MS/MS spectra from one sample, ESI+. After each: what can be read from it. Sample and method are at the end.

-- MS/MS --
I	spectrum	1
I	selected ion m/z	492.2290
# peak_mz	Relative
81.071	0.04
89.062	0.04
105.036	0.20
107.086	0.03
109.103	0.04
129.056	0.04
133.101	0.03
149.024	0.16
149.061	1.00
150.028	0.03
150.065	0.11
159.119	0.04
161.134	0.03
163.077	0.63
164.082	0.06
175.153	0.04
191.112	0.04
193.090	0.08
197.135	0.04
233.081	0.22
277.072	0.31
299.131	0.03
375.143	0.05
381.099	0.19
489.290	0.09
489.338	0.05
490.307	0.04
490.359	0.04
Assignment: Likely formula C25H30O9 ([M+NH4]+, ion C25H34NO9+). This ion alone may not settle the call. Estimated probability 0.77. It comes off at 5.7 min.
Peaks:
- 89.062 C4H9O2+
- 105.036 C7H5O+
- 149.024 C8H5O3+
- 149.061 C9H9O2+
- 163.077 C10H11O2+
- 197.135 C15H17+
- 233.081 C13H13O4+
- 277.072 C14H13O6+
- 375.143 C20H23O7+

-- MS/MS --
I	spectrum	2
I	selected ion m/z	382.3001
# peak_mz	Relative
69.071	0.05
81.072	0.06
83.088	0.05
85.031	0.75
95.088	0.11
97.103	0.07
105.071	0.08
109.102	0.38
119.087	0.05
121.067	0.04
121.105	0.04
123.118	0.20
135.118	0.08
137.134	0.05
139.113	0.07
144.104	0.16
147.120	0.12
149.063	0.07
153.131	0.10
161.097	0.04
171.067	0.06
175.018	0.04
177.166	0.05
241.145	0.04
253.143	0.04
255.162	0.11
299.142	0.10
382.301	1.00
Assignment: Best ion formula, uncertain: C22H40NO4+. Estimated probability 0.80. It comes off at 5.7 min.
Peaks:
- 69.071 C5H9+
- 81.072 C6H9+
- 85.031 C4H5O2+
- 95.088 C7H11+
- 97.103 C7H13+
- 105.071 C8H9+
- 109.102 C8H13+
- 119.087 C9H11+
- 121.067 C8H9O+
- 123.118 C9H15+
- 135.118 C10H15+
- 137.134 C10H17+
- 139.113 C9H15O+
- 144.104 C7H14NO2+
- 161.097 C11H13O+
- 171.067 C8H11O4+
- 177.166 C13H21+
- 241.145 C13H21O4+
- 253.143 C14H21O4+
- 255.162 C14H23O4+
- 382.301 C22H40NO4+ precursor

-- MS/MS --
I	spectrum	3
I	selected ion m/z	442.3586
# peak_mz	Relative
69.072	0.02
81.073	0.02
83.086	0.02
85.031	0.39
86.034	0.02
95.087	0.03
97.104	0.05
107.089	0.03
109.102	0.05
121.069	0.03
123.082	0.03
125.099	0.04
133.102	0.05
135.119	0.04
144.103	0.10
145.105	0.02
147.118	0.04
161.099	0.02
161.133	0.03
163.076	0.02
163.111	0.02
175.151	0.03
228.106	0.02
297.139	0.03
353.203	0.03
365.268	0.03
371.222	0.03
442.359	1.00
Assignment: Likely formula C25H47NO5 ([M+H]+, ion C25H48NO5+). A better scan would help confirm this. Estimated probability 0.75. It comes off at 5.8 min.
Peaks:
- 83.086 C6H11+
- 85.031 C4H5O2+
- 95.087 C7H11+
- 97.104 C7H13+
- 109.102 C8H13+
- 123.082 C8H11O+
- 133.102 C10H13+
- 135.119 C10H15+
- 144.103 C7H14NO2+
- 147.118 C11H15+
- 161.099 C11H13O+
- 161.133 C12H17+
- 163.076 C10H11O2+
- 163.111 C11H15O+
- 175.151 C13H19+
- 365.268 C22H37O4+
- 442.359 C25H48NO5+ precursor

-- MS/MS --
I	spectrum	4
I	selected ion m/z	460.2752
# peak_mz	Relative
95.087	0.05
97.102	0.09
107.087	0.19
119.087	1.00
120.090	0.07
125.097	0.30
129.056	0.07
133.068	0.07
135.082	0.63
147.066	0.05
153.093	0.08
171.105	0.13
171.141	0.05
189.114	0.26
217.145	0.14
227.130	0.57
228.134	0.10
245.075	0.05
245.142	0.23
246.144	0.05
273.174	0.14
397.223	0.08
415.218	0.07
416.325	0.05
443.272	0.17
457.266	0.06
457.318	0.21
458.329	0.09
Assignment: Best ion formula, uncertain: C26H38NO6+. Estimated probability 0.53. It comes off at 5.8 min.
Peaks:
- 95.087 C7H11+
- 97.102 C7H13+
- 107.087 C8H11+
- 119.087 C9H11+
- 125.097 C8H13O+
- 129.056 C6H9O3+
- 135.082 C9H11O+
- 147.066 C6H11O4+
- 153.093 C9H13O2+
- 171.141 C10H19O2+
- 189.114 C9H17O4+
- 217.145 C11H21O4+
- 227.130 C12H19O4+
- 415.218 C24H31O6+

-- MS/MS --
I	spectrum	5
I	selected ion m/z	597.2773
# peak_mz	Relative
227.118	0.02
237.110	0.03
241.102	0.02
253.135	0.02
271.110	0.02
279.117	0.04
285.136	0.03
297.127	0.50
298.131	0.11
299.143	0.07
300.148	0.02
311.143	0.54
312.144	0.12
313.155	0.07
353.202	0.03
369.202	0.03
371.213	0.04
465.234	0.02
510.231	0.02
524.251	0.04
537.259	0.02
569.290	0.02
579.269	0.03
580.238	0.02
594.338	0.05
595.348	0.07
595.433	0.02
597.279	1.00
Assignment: Likely formula C34H36N4O6 ([M+H]+, ion C34H37N4O6+). Likely class: Tetrapyrroles and derivatives. Estimated probability 0.88. It comes off at 5.9 min.
Ranked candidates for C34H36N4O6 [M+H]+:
- C=CC1=C(C)C(C=c2[nH]c(=Cc3[nH]c(C=C4NC(=O)C(C)=C4C=C)c(C)c3CCC(=O)O)c(CCC(=O)OC)c2C)=NC1=O (in silico) 5%
- C=CC1=C(C)C(C=c2[nH]c(=Cc3[nH]c(C=C4NC(=O)C(C)=C4C=C)c(C)c3CCC(=O)OC)c(CCC(=O)O)c2C)=NC1=O (in silico) 5%
- something else 90%
Peaks:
- 237.110 C8H17N2O6+
- 241.102 C19H13+
- 253.135 C16H17N2O+
- 579.269 C34H35N4O5+
- 597.279 C34H37N4O6+ precursor

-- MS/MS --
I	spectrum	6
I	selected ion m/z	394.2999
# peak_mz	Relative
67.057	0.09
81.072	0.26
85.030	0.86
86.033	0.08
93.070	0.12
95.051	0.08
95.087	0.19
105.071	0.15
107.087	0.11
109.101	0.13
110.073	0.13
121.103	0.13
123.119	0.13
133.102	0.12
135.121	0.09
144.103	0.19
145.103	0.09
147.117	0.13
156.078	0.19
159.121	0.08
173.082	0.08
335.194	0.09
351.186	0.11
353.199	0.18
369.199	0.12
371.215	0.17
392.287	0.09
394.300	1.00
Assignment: Small ions: 123.119 C9H15+, 121.103 C9H13+, 95.087 C7H11+, 95.051 C6H7O+, 85.030 C4H5O2+, 81.072 C6H9+. Formula candidates: C23H40NO4+ (score 0.22, explains 74%). It comes off at 5.9 min.

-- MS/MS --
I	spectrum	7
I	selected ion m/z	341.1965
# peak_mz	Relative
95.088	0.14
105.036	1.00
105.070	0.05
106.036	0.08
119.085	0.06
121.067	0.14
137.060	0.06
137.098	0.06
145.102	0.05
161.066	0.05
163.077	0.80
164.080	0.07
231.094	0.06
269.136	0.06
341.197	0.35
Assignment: Best ion formula, uncertain: C18H29O6+. The call may need more than this one scan. Estimated probability 0.55. It comes off at 5.9 min.
Peaks:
- 105.036 C7H5O+
- 105.070 C8H9+
- 119.085 C9H11+
- 121.067 C8H9O+
- 137.060 C8H9O2+
- 137.098 C9H13O+
- 145.102 C11H13+
- 163.077 C10H11O2+
- 341.197 C18H29O6+ precursor

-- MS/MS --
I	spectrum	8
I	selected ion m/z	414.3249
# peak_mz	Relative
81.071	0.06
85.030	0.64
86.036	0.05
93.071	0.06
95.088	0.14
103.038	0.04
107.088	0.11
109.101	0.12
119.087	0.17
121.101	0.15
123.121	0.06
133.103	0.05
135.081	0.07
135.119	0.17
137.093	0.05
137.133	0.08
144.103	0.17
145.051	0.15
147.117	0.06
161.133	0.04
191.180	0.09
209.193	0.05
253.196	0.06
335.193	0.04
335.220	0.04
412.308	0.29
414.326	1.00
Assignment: Likely the lipid CAR 16:1;O (C23H43NO5, [M+H]+). Estimated probability 0.79. It comes off at 6.0 min.
Peaks:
- 81.071 C6H9+
- 85.030 C4H5O2+
- 93.071 C7H9+
- 103.038 C4H7O3+
- 109.101 C8H13+
- 119.087 C9H11+
- 121.101 C9H13+
- 133.103 C10H13+
- 135.081 C9H11O+
- 135.119 C10H15+
- 137.133 C10H17+
- 144.103 C7H14NO2+
- 145.051 C6H9O4+
- 147.117 C11H15+
- 161.133 C12H17+
- 191.180 C14H23+
- 209.193 C14H25O+
- 414.326 C23H44NO5+ precursor

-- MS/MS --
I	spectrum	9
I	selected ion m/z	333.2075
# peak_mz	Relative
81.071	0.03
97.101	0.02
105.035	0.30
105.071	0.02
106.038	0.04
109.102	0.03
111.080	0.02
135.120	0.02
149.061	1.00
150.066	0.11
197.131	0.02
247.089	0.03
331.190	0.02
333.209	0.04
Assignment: Best ion formula, uncertain: C18H30NaO4+. This ion alone may not settle the call. Estimated probability 0.85. It comes off at 6.0 min.
Peaks:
- 105.035 C7H5O+
- 149.061 C9H9O2+
- 333.209 C18H30NaO4+ precursor

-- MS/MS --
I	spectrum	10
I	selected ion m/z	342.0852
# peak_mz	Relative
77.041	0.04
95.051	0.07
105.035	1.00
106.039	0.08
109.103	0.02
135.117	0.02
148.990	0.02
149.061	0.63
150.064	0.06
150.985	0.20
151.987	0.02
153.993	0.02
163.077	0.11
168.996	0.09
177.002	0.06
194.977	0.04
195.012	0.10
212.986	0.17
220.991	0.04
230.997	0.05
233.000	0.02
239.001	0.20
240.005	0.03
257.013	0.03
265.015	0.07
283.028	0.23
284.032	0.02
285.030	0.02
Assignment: Formula candidates: C13H17N3O6P+ (score 0.21, explains 97%). It comes off at 6.0 min.

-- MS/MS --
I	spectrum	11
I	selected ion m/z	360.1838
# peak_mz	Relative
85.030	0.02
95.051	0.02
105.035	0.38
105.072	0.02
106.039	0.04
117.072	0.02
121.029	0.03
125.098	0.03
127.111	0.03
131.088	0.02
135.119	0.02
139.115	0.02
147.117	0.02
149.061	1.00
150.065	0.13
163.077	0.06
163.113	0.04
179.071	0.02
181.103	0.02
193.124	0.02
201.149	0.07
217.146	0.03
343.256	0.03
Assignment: Best ion formula, uncertain: C20H26NO5+. Estimated probability 0.53. It comes off at 6.0 min.
Peaks:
- 105.035 C7H5O+
- 149.061 C9H9O2+
- 163.077 C10H11O2+
- 201.149 C11H21O3+

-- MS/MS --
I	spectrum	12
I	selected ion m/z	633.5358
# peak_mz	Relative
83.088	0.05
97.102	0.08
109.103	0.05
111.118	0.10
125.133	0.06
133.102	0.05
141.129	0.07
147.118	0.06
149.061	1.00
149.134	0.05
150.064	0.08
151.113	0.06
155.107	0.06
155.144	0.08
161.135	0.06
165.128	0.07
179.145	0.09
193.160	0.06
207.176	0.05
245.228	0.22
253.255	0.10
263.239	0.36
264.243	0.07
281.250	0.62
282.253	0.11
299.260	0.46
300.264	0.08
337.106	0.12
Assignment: Best ion formula, uncertain: C36H73O8+. A better scan would help confirm this. Estimated probability 0.84. It comes off at 6.1 min.
Peaks:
- 97.102 C7H13+
- 109.103 C8H13+
- 111.118 C8H15+
- 125.133 C9H17+
- 133.102 C10H13+
- 141.129 C9H17O+
- 147.118 C11H15+
- 149.061 C9H9O2+
- 149.134 C11H17+
- 151.113 C10H15O+
- 155.107 C9H15O2+
- 155.144 C10H19O+
- 161.135 C12H17+
- 165.128 C11H17O+
- 179.145 C12H19O+
- 193.160 C13H21O+
- 207.176 C14H23O+
- 245.228 C18H29+
- 253.255 C17H33O+
- 263.239 C18H31O+
- 281.250 C18H33O2+
- 299.260 C18H35O3+

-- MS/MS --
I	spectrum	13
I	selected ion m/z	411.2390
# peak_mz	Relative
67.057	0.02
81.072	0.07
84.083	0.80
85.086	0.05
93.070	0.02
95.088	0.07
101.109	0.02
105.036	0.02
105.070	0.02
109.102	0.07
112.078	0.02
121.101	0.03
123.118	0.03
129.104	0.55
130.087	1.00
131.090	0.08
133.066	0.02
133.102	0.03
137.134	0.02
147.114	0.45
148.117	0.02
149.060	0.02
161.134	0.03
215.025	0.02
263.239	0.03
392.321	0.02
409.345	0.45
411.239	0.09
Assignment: Small ions: 109.102 C8H13+, 84.083 C5H10N+, 81.072 C6H9+. Often a marker: 84.083 (lysine or pipecolate immonium); isomers are possible. It comes off at 6.2 min.

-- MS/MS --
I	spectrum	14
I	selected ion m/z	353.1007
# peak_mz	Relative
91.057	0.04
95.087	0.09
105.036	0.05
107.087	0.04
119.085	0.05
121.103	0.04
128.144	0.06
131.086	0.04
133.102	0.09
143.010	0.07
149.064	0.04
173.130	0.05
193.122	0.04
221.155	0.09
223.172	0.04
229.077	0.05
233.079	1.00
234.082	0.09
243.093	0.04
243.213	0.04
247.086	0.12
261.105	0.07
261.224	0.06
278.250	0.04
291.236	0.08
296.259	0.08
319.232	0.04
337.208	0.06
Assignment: Likely formula C18H18O6 ([M+Na]+, ion C18H18NaO6+). A better scan would help confirm this. Estimated probability 0.84. It comes off at 6.2 min.
Ranked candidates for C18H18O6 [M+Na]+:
- O=C(OCCOCCOC(=O)c1ccccc1O)c1ccccc1 (in silico) 18%
- something else 82%
Peaks:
- 95.087 C7H11+
- 131.086 C10H11+
- 133.102 C10H13+
- 143.010 C7H4NaO2+

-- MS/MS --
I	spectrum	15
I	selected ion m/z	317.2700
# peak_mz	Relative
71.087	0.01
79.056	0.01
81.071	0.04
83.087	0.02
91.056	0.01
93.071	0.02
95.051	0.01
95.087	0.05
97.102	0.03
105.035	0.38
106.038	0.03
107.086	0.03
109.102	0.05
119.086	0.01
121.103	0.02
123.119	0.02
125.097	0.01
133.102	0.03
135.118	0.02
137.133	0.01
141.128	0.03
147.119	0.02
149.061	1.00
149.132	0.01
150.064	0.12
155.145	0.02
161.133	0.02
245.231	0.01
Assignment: Likely formula C18H36O4 ([M+H]+, ion C18H37O4+). It comes off at 6.2 min.

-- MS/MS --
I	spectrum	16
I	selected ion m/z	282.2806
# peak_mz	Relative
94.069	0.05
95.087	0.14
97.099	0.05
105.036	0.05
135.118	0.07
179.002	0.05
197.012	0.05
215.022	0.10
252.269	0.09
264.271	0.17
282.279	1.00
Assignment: Composition C18H36NO+; not identified further. Estimated probability 1.00. It comes off at 6.3 min.
Peaks:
- 95.087 C7H11+
- 135.118 C10H15+
- 252.269 C17H34N+
- 264.271 C18H34N+
- 282.279 C18H36NO+ precursor

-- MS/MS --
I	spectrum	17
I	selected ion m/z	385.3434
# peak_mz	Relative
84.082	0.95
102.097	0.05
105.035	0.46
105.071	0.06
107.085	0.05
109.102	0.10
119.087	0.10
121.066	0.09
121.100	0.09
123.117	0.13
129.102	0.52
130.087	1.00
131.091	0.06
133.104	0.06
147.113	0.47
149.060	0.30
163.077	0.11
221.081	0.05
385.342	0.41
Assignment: [M+H]+ of C22H44N2O3; probably Lys-C16:0, CCCCCCCCCCCCCCCC(=O)NC(CCCCN)C(=O)O or a near isomer. Estimated probability 0.72. It comes off at 6.4 min.
Ranked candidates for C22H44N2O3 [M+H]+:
- Lys-C16:0, CCCCCCCCCCCCCCCC(=O)NC(CCCCN)C(=O)O 72%
- 2-amino-6-(hexadecanoylamino)hexanoic acid, CCCCCCCCCCCCCCCC(=O)NCCCCC(N)C(=O)O 4%
- something else 24%
Peaks:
- 84.082 C5H10N+
- 105.035 C7H5O+
- 105.071 C8H9+
- 107.085 C8H11+
- 109.102 C8H13+
- 119.087 C9H11+
- 121.066 C8H9O+
- 121.100 C9H13+
- 123.117 C9H15+
- 129.102 C6H13N2O+
- 130.087 C6H12NO2+
- 147.113 C6H15N2O2+
- 149.060 C9H9O2+
- 163.077 C10H11O2+
- 385.342 C22H45N2O3+ precursor

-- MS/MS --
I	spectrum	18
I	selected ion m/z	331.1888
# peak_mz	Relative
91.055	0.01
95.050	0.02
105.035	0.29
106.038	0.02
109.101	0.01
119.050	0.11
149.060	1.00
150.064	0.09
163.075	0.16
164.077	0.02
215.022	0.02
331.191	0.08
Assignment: [M+Na]+ of C18H28O4; best candidate, uncertain: 2-(2-heptoxyethoxy)ethyl benzoate, CCCCCCCOCCOCCOC(=O)c1ccccc1. Estimated probability 0.58. It comes off at 6.4 min.
Ranked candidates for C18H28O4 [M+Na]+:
- 2-(2-heptoxyethoxy)ethyl benzoate, CCCCCCCOCCOCCOC(=O)c1ccccc1 58%
- something else 42%
Peaks:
- 105.035 C7H5O+
- 119.050 C8H7O+
- 149.060 C9H9O2+
- 331.191 C18H28NaO4+ precursor

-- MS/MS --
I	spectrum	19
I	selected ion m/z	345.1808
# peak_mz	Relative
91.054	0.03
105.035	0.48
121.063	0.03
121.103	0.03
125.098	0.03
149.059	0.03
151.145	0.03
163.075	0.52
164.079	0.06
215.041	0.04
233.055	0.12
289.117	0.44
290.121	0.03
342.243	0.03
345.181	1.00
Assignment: Likely formula C15H31O5P ([M+Na]+, ion C15H31NaO5P+). Likely class: Organic phosphonic acids and derivatives. A better scan would help confirm this. Estimated probability 0.73. It comes off at 6.5 min.
Ranked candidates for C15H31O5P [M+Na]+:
- butyl 3-dibutoxyphosphorylpropanoate, CCCCOC(=O)CCP(=O)(OCCCC)OCCCC 33%
- butyl 2-dibutoxyphosphorylpropanoate, CCCCOC(=O)C(C)P(=O)(OCCCC)OCCCC 5%
- something else 62%
Peaks:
- 105.035 C7H5O+
- 121.063 C6H10NaO+
- 121.103 C9H13+
- 125.098 C8H13O+
- 233.055 C7H15NaO5P+
- 289.117 C11H23NaO5P+
- 345.181 C15H31NaO5P+ precursor

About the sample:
Source: Homo sapiens
MS platform: maXis
Preparation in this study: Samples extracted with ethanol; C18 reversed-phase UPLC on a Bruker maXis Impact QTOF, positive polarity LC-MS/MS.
Clinical group: healthy late preterm infant
Material: feces
Method: C18 RP-UPLC maXis Impact positive mode
